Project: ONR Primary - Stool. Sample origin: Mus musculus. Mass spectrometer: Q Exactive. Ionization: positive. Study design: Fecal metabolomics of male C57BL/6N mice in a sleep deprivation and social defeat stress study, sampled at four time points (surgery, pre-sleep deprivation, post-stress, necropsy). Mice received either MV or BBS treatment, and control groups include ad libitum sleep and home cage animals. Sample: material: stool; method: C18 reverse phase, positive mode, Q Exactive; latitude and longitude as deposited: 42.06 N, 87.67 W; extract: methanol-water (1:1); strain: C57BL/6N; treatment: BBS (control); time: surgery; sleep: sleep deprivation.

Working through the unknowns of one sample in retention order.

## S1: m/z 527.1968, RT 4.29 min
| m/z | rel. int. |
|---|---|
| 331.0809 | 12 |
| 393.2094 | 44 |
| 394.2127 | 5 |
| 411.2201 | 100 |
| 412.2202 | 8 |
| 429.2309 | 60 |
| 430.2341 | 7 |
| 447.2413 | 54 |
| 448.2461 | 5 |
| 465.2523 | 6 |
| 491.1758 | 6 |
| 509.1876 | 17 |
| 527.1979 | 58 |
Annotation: Precursor loses H2O to 509.1876, SO3 to 447.2413. Candidate ion formulas, none certain: C25H36ClN2O6S+ (83% of fragment height).

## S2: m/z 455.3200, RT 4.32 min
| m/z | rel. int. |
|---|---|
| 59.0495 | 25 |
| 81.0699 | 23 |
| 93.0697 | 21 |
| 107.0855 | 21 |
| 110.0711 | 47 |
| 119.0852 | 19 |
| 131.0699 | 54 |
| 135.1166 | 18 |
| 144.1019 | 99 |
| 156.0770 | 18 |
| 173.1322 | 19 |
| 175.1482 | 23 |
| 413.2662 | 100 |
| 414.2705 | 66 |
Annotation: Best ion formula, uncertain: C22H47O9+. This spectrum alone may not be enough to confirm it. (p = 0.60).
Fragment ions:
- 175.1482: C13H19+
- 173.1322: C13H17+
- 135.1166: C10H15+
- 131.0699: C6H11O3+
- 119.0852: C9H11+
- 107.0855: C8H11+
- 93.0697: C7H9+
- 81.0699: C6H9+
- 59.0495: C3H7O+

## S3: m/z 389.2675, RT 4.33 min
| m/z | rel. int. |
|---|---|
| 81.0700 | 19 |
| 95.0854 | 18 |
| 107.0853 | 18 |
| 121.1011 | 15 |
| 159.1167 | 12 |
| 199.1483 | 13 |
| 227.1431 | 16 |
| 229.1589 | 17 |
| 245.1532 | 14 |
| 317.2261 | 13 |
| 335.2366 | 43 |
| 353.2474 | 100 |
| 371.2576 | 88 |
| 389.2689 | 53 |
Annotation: [M+H-2H2O]+ of C24H40O6; probably CC(CCC(=O)O)C1CCC2C3C(O)C(O)C4CC(O)CCC4(C)C3CC(O)C12C or a near isomer. (p = 0.82).
Ranked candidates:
- 0.11 3beta,7alpha,12alpha-Trihydroxychol-5-en-24-oic Acid, CC(CCC(=O)O)C1CCC2C3C(O)C=C4CC(O)CCC4(C)C3CC(O)C12C as [M+H-H2O]+
- 0.05 CC(CCC(=O)O)C1CCC2C3C(O)C(O)C4CC(O)CCC4(C)C3CC(O)C12C as [M+H-2H2O]+
- 0.04 CC(CCC(=O)O)C1CCC2C3C(=O)C(O)C4CC(O)CCC4(C)C3CCC12C as [M+H-H2O]+
- 0.80 other
Fragment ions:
- 389.2689: precursor
- 371.2576: C24H35O3+
- 353.2474: C24H33O2+
- 335.2366: C24H31O+
- 317.2261: C24H29+
- 245.1532: C16H21O2+
- 229.1589: C16H21O+
- 227.1431: C16H19O+
- 199.1483: C15H19+
- 159.1167: C12H15+
- 121.1011: C9H13+
- 107.0853: C8H11+
- 95.0854: C7H11+
- 81.0700: C6H9+

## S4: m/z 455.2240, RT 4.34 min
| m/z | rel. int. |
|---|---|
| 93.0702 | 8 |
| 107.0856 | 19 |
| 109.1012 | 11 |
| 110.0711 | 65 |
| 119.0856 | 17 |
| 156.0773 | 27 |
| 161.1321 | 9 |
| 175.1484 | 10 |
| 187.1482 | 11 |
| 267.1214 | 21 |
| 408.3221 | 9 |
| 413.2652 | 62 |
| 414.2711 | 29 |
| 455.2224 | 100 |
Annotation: By mass alone: 161.1321 C12H17+, 119.0856 C9H11+, 110.0711 C5H8N3+, 109.1012 C8H13+, 107.0856 C8H11+, 93.0702 C7H9+. Possible markers: 110.0711 (histidine immonium).

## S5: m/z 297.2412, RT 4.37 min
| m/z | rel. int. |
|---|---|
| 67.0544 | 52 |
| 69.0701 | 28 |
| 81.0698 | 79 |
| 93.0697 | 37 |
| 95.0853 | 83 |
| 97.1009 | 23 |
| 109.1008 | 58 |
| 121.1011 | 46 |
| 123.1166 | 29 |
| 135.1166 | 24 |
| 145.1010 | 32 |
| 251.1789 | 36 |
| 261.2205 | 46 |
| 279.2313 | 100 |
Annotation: A weak lead: FA 18:1;O2, C18H34O4, [M+H-H2O]+. (p = 0.54).
Fragment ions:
- 279.2313: C18H31O2+
- 261.2205: C18H29O+
- 145.1010: C11H13+
- 135.1166: C10H15+
- 123.1166: C9H15+
- 121.1011: C9H13+
- 109.1008: C8H13+
- 97.1009: C7H13+
- 95.0853: C7H11+
- 93.0697: C7H9+
- 81.0698: C6H9+
- 69.0701: C5H9+
- 67.0544: C5H7+

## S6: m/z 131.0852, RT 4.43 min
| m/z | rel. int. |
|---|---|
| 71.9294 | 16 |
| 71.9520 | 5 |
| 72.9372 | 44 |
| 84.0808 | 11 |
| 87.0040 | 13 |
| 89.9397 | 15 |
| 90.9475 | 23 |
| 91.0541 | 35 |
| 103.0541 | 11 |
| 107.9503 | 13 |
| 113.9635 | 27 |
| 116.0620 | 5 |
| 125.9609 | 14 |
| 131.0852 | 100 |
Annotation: Precursor loses C2H4 to 103.0541. By mass alone: 103.0541 C8H7+, 91.0541 C7H7+. Possible markers: 91.0541 (benzyl or tropylium).

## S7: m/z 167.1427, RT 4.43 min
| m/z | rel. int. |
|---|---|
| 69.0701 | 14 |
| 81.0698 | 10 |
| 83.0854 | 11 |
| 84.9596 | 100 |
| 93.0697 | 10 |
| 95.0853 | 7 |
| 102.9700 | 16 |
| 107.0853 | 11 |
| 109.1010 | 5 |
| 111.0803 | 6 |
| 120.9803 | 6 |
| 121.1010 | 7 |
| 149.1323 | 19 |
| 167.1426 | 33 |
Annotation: The ion is C11H19O+. Much of the strong signal is not assigned to this ion.

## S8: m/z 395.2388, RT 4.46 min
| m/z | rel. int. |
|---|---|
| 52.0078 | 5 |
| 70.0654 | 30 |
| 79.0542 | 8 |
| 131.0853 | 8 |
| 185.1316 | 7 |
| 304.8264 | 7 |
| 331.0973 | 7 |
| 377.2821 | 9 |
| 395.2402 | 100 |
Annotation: By mass alone: 131.0853 C10H11+, 79.0542 C6H7+, 70.0654 C4H8N+. Possible markers: 70.0654 (proline immonium).

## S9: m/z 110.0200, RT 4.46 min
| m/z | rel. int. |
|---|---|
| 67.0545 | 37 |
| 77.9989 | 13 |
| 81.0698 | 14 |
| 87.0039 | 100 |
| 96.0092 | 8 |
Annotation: Unassigned.

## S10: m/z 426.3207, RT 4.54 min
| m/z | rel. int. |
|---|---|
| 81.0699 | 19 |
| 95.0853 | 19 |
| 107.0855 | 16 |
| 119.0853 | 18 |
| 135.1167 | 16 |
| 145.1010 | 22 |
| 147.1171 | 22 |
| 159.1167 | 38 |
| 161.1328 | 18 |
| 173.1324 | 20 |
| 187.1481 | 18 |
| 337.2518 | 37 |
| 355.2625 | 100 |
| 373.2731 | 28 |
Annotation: [M+NH4]+ of C24H40O5, probably Muricholic acid, CC(CCC(=O)O)C1CCC2C3C(O)C(O)C4CC(O)CCC4(C)C3CCC12C. (p = 0.71).
Ranked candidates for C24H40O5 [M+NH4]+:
- 0.71 Muricholic acid, CC(CCC(=O)O)C1CCC2C3C(O)C(O)C4CC(O)CCC4(C)C3CCC12C
- 0.05 CC(CCC(=O)O)C1CCC2C3C(O)CC4CC(O)CCC4(C)C3C(O)CC12C
- 0.24 other
Fragment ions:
- 373.2731: C24H37O3+
- 355.2625: C24H35O2+
- 337.2518: C24H33O+
- 187.1481: C14H19+
- 173.1324: C13H17+
- 161.1328: C12H17+
- 159.1167: C12H15+
- 147.1171: C11H15+
- 145.1010: C11H13+
- 135.1167: C10H15+
- 119.0853: C9H11+
- 107.0855: C8H11+
- 95.0853: C7H11+
- 81.0699: C6H9+

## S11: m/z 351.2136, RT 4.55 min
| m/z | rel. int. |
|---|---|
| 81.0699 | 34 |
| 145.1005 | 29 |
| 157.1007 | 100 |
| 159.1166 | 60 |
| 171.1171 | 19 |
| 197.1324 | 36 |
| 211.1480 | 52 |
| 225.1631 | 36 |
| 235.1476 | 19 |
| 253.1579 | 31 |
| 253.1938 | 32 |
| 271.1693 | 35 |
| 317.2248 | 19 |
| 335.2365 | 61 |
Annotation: Best ion formula, uncertain: C20H31O5+. (p = 0.64).
Fragment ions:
- 271.1693: C18H23O2+
- 253.1938: C19H25+
- 253.1579: C18H21O+
- 235.1476: C18H19+
- 225.1631: C17H21+
- 171.1171: C13H15+
- 159.1166: C12H15+
- 157.1007: C12H13+
- 145.1005: C11H13+
- 81.0699: C6H9+

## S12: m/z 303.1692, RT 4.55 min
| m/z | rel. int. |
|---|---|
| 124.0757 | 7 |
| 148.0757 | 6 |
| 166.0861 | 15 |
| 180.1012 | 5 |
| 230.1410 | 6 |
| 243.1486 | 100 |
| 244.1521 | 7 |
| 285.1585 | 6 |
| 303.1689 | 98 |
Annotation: [M+H]+ of C17H22N2O3; a weak lead is CCC1=C(C)C(=O)NC1=Cc1[nH]c(C)c(CCC(=O)O)c1C or something close to it. Likely class: Tetrapyrroles and derivatives. (p = 0.52).
Ranked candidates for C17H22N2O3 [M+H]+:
- 0.29 CCC1=C(C)C(=O)NC1=Cc1[nH]c(C)c(CCC(=O)O)c1C
- 0.05 CCC1=C(CC)C(=Cc2[nH]cc(CCC(=O)O)c2C)NC1=O
- 0.04 CCC1=C(C)C(=O)NC1=Cc1cc(C)c(CCCC(=O)O)[nH]1
- 0.62 other
Fragment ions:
- 303.1689: precursor
- 285.1585: C17H21N2O2+
- 243.1486: C15H19N2O+
- 180.1012: C10H14NO2+
- 166.0861: C9H12NO2+
- 148.0757: C9H10NO+
- 124.0757: C7H10NO+

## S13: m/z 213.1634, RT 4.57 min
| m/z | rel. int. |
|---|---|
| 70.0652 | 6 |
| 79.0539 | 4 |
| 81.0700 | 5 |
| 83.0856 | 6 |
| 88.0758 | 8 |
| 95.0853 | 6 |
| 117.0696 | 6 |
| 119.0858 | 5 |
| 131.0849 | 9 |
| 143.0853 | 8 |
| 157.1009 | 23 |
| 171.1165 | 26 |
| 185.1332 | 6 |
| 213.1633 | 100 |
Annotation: Precursor loses C2H4 to 185.1332, C3H6 to 171.1165, C4H8 to 157.1009. By mass alone: 171.1165 C13H15+, 157.1009 C12H13+, 143.0853 C11H11+, 131.0849 C10H11+, 119.0858 C9H11+, 117.0696 C9H9+, 95.0853 C7H11+, 83.0856 C6H11+, 81.0700 C6H9+, 79.0539 C6H7+.

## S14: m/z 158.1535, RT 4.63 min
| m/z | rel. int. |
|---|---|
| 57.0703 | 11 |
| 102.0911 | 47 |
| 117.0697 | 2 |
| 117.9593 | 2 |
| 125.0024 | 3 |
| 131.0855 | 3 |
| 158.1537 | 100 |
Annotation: Likely formula C9H19NO ([M+H]+, ion C9H20NO+). This scan alone may not settle the call. (p = 0.76).
Fragment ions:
- 158.1537: precursor
- 102.0911: C5H12NO+
- 57.0703: C4H9+

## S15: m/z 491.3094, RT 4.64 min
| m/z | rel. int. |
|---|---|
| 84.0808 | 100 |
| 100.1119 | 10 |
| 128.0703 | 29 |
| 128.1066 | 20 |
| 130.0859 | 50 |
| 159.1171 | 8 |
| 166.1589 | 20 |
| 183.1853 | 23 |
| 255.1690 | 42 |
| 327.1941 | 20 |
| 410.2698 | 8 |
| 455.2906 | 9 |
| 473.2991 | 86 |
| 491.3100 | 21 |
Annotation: Best ion formula, uncertain: C27H43N2O6+. (p = 0.77).
Fragment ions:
- 491.3100: precursor
- 473.2991: C27H41N2O5+
- 455.2906: C27H39N2O4+
- 410.2698: C26H36NO3+
- 327.1941: C21H27O3+
- 255.1690: C13H23N2O3+
- 183.1853: C11H23N2+
- 166.1589: C11H20N+
- 159.1171: C12H15+
- 130.0859: C6H12NO2+
- 128.1066: C7H14NO+
- 128.0703: C6H10NO2+
- 100.1119: C6H14N+
- 84.0808: C5H10N+

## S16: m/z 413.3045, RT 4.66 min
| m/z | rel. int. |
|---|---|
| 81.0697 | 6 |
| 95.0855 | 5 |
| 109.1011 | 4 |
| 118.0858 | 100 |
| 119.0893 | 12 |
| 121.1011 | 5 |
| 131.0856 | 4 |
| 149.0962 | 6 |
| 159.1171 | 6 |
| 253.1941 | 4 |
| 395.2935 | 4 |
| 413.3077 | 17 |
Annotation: The ion is C27H41O3+. This scan alone may not settle the call. Much of the strong signal is not assigned to this ion.

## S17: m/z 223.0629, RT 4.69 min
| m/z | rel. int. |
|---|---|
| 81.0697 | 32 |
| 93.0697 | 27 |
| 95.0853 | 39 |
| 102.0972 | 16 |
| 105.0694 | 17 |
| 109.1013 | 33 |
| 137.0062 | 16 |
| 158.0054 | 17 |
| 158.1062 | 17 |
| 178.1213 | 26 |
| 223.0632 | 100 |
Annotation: Reads as inorganic or metal-containing ion. This scan alone may not settle the call. (p = 0.78)

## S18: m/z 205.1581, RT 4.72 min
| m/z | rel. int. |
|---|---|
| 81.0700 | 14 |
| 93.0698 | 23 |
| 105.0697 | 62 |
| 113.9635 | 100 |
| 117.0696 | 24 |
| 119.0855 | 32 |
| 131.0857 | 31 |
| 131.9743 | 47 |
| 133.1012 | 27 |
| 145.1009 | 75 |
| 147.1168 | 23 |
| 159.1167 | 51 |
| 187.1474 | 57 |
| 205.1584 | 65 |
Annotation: The ion is C14H21O+. (p = 1.00).
Fragment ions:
- 205.1584: precursor
- 187.1474: C14H19+
- 159.1167: C12H15+
- 147.1168: C11H15+
- 145.1009: C11H13+
- 133.1012: C10H13+
- 131.0857: C10H11+
- 119.0855: C9H11+
- 117.0696: C9H9+
- 105.0697: C8H9+
- 93.0698: C7H9+
- 81.0700: C6H9+

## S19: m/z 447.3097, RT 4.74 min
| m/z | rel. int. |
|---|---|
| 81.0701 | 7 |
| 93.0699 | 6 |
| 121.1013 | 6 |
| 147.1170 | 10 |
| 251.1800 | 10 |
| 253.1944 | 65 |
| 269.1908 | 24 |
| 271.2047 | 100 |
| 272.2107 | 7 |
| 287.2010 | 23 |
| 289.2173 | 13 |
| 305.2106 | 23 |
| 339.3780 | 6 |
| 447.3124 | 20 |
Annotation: Likely formula C27H42O5 ([M+H]+, ion C27H43O5+). (p = 0.84).
Fragment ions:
- 447.3124: precursor
- 305.2106: C19H29O3+
- 287.2010: C19H27O2+
- 271.2047: C19H27O+
- 253.1944: C19H25+
- 147.1170: C11H15+
- 121.1013: C9H13+
- 93.0699: C7H9+
- 81.0701: C6H9+

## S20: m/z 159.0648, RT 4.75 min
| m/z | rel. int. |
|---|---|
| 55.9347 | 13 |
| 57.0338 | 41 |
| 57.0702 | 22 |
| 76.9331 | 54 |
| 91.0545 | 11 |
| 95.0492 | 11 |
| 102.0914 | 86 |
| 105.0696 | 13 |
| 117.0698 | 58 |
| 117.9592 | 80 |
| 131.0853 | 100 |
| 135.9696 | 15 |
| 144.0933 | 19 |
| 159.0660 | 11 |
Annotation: Reads as inorganic or metal-containing ion. This scan alone may not settle the call. (p = 0.78)

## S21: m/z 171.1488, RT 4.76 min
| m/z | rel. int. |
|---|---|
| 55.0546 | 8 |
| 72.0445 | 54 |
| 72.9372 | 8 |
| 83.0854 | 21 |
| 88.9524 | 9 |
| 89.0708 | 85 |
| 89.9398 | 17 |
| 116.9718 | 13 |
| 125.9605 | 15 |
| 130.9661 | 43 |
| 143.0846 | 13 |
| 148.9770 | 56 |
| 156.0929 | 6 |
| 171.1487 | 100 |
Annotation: Tentatively 3-Cyclohexyl-1,1-dimethylurea, CN(C)C(=O)NC1CCCCC1 (C9H18N2O, [M+H]+).

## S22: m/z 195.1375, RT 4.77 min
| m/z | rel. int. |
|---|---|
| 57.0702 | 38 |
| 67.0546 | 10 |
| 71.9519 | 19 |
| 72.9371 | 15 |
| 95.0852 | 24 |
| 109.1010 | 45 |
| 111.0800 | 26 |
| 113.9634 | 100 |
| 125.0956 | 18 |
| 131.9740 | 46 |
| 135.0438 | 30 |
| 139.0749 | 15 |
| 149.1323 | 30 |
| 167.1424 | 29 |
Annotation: Likely formula C12H18O2 ([M+H]+, ion C12H19O2+). (p = 0.73).
Fragment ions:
- 167.1424: C11H19O+
- 149.1323: C11H17+
- 139.0749: C8H11O2+
- 125.0956: C8H13O+
- 111.0800: C7H11O+
- 109.1010: C8H13+
- 95.0852: C7H11+
- 67.0546: C5H7+
- 57.0702: C4H9+

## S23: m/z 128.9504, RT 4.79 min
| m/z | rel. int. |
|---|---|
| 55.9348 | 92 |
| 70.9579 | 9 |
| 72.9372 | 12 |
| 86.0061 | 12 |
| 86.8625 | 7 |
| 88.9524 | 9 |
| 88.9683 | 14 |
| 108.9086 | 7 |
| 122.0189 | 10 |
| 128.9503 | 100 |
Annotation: Reads as inorganic or metal-containing ion. (p = 0.80)

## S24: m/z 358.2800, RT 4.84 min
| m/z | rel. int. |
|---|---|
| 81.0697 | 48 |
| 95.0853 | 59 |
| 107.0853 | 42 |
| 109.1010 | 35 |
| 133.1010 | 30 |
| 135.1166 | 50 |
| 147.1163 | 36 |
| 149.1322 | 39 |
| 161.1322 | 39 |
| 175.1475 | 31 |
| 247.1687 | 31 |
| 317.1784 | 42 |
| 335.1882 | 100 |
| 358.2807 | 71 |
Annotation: By mass alone: 149.1322 C11H17+, 147.1163 C11H15+, 135.1166 C10H15+, 133.1010 C10H13+, 109.1010 C8H13+, 107.0853 C8H11+, 95.0853 C7H11+, 81.0697 C6H9+.

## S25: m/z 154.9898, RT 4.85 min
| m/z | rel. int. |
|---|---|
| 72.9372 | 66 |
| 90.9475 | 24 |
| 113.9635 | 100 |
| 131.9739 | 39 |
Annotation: Reads as inorganic or metal-containing ion. (p = 0.80)

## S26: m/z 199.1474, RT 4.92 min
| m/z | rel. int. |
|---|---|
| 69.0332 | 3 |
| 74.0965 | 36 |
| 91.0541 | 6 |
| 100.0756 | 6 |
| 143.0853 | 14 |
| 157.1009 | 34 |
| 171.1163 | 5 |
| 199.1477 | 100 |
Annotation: Best ion formula, uncertain: C15H19+. (p = 0.64).
Fragment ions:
- 199.1477: precursor
- 171.1163: C13H15+
- 157.1009: C12H13+
- 143.0853: C11H11+
- 91.0541: C7H7+

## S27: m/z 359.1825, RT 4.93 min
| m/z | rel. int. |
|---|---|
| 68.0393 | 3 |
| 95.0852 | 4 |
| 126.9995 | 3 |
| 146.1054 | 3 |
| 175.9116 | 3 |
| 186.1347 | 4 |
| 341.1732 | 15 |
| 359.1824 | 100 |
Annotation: Best ion formula, uncertain: C19H28NaO5+. (p = 0.70).
Fragment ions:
- 359.1824: precursor
- 341.1732: C19H26NaO4+
- 126.9995: C3H4NaO4+
- 95.0852: C7H11+

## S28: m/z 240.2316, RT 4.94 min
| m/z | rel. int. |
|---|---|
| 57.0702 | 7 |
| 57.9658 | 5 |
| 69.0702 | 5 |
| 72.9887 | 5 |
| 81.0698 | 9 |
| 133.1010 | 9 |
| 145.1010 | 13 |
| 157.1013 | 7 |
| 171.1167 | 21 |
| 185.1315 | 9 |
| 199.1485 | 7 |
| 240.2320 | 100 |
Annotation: Best ion formula, uncertain: C15H30NO+. This scan alone may not settle the call.

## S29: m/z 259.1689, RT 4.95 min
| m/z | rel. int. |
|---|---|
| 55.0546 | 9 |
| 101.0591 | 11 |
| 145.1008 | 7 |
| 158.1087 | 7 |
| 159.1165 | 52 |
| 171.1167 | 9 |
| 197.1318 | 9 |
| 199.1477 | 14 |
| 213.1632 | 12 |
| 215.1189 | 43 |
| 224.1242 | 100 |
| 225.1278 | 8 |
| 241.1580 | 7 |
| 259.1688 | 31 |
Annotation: The ion is C17H23O2+. Much of the strong signal is not assigned to this ion.
